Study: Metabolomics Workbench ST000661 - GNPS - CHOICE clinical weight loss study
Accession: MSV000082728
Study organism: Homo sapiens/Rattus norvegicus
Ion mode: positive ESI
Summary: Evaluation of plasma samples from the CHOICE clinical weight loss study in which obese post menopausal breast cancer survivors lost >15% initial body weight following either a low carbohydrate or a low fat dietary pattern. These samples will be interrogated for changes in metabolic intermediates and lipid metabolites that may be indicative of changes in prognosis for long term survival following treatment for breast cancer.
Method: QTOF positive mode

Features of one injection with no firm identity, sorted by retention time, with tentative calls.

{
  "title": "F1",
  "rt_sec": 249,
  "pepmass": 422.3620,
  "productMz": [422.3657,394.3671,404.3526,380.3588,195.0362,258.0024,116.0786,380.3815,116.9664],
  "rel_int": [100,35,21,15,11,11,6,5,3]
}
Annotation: Best ion formula, uncertain: C26H48NO3+.
Structure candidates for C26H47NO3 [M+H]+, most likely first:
0.11 CC(CCCN(C)C)C1CCC2C3C(O)CC4CC(O)CCC4(C)C3CC(O)C12C
0.04 CCCCCC=CC(=O)OC1CC2C(CCCCC(O)CCC)CCCC2NC1C
0.85 not listed
Annotated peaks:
422.3657 C26H48NO3+ (precursor)
404.3526 C26H46NO2+ (loss of H2O)
394.3671 C25H48NO2+ (loss of CO)

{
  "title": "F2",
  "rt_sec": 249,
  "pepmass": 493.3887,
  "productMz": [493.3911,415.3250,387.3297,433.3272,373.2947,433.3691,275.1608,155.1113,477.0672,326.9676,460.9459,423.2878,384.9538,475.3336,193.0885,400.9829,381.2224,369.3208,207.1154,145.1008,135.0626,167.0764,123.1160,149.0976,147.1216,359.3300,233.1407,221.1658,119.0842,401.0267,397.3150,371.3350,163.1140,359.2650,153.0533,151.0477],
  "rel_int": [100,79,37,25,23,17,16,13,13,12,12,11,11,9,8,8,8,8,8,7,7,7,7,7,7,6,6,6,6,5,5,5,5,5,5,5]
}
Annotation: Neutral losses: C2H4O2 to 433.3691. Small ions: 145.1008 C11H13+.

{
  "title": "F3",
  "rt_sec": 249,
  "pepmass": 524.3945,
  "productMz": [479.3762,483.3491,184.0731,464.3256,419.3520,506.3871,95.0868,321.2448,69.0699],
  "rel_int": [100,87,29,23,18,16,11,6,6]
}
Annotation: Neutral losses: H2O to 506.3871, CH3NO to 479.3762. Small ions: 69.0699 C5H9+.

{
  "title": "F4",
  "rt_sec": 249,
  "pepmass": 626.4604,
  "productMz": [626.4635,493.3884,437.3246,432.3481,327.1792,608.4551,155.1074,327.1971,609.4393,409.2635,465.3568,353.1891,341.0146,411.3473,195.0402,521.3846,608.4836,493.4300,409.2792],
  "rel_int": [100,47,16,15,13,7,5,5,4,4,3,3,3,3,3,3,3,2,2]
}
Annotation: Neutral losses: H2O to 608.4551. Small ions: 155.1074 C9H15O2+.

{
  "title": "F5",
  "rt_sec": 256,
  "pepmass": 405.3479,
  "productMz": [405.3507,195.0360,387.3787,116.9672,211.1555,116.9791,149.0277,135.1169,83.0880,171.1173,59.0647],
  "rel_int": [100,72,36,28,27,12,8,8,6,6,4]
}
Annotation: Small ions: 171.1173 C13H15+, 135.1169 C10H15+.

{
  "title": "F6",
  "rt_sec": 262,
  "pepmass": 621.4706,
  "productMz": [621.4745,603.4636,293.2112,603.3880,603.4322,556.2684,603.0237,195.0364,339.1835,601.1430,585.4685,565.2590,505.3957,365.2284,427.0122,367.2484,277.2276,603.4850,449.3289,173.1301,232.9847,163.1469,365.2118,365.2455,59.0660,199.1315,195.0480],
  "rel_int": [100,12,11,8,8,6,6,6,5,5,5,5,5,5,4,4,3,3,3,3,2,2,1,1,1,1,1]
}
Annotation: Best ion formula, uncertain: C37H65O7+.

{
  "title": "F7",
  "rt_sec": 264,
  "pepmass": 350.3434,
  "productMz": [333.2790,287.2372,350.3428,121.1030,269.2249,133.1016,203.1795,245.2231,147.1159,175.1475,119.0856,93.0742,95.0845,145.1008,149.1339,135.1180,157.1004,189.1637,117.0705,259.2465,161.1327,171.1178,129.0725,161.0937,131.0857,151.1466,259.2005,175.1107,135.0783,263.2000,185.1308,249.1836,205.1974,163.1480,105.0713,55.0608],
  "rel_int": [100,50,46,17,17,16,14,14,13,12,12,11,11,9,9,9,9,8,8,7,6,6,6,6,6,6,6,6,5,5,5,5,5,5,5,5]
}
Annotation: Small ions: 145.1008 C11H13+, 135.1180 C10H15+, 133.1016 C10H13+, 131.0857 C10H11+, 119.0856 C9H11+, 117.0705 C9H9+.

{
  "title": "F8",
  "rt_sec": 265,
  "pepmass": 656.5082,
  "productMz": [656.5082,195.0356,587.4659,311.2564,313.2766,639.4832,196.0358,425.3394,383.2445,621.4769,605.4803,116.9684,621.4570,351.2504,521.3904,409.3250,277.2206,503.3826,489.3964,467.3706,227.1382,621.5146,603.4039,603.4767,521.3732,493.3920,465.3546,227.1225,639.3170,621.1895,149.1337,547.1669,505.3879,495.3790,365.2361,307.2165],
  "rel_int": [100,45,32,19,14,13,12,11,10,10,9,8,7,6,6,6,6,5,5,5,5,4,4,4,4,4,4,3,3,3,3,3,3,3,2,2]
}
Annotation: Neutral losses: NH3 to 639.4832, H2O + NH3 to 621.4769. Small ions: 149.1337 C11H17+.

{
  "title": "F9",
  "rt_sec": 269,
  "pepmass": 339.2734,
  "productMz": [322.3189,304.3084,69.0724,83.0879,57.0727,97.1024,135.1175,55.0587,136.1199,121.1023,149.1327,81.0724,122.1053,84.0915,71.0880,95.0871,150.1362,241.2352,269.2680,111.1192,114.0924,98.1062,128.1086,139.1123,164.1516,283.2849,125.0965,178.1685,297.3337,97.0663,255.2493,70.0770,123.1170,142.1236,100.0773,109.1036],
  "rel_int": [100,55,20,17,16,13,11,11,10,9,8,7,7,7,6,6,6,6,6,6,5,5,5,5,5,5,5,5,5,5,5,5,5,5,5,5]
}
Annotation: Small ions: 149.1327 C11H17+, 139.1123 C9H15O+, 135.1175 C10H15+, 125.0965 C8H13O+, 121.1023 C9H13+, 114.0924 C6H12NO+.

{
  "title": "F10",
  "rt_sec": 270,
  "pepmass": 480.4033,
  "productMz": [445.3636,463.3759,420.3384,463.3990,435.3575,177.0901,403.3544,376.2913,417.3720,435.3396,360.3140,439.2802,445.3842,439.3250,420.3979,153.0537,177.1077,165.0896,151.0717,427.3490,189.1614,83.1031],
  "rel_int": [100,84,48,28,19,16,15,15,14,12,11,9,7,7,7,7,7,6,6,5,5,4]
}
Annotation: Best ion formula, uncertain: C29H54NO4+. Another ion of the same compound would help confirm this.

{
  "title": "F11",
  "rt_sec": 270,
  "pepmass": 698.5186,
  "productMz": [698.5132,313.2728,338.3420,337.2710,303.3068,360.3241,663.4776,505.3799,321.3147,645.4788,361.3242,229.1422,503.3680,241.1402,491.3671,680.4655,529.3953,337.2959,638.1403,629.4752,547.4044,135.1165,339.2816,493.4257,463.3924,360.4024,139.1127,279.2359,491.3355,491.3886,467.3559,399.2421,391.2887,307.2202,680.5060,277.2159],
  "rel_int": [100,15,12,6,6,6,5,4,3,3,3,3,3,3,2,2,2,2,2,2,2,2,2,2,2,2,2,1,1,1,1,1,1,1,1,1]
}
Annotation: Small ions: 139.1127 C9H15O+, 135.1165 C10H15+.

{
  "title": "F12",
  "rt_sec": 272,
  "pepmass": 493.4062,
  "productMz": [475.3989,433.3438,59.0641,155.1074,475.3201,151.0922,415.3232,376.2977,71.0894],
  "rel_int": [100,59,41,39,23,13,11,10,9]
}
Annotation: Neutral losses: H2O to 475.3989. Small ions: 155.1074 C9H15O2+.

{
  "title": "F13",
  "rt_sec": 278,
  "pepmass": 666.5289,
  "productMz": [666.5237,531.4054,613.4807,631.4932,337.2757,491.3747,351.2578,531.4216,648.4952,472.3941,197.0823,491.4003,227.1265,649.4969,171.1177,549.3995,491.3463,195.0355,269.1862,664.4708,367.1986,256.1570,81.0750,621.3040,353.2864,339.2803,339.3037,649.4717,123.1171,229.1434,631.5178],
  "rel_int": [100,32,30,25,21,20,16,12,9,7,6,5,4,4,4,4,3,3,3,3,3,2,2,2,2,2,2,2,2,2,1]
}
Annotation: Neutral losses: H2O + NH3 to 631.4932. Small ions: 171.1177 C13H15+, 123.1171 C9H15+.

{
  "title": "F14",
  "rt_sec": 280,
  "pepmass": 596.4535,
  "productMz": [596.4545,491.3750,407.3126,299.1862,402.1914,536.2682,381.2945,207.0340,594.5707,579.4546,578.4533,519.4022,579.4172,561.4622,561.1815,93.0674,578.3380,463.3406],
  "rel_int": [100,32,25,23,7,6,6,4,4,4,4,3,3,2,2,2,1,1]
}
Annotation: Best ion formula, uncertain: C34H62NO7+. This scan alone may not settle the call.

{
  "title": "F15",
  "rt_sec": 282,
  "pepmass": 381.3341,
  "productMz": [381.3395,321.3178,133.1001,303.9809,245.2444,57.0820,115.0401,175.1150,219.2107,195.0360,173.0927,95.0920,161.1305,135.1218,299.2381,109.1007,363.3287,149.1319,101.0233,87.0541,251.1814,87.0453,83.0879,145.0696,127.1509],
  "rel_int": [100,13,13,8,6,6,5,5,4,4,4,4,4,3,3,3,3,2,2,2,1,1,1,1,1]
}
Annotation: Small ions: 115.0401 C5H7O3+, 109.1007 C8H13+, 101.0233 C4H5O3+.

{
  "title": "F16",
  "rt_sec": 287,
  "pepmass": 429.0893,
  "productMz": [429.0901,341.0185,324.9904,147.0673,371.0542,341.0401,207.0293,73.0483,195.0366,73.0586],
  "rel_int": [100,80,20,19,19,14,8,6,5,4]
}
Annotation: Reads as siloxane background ion.
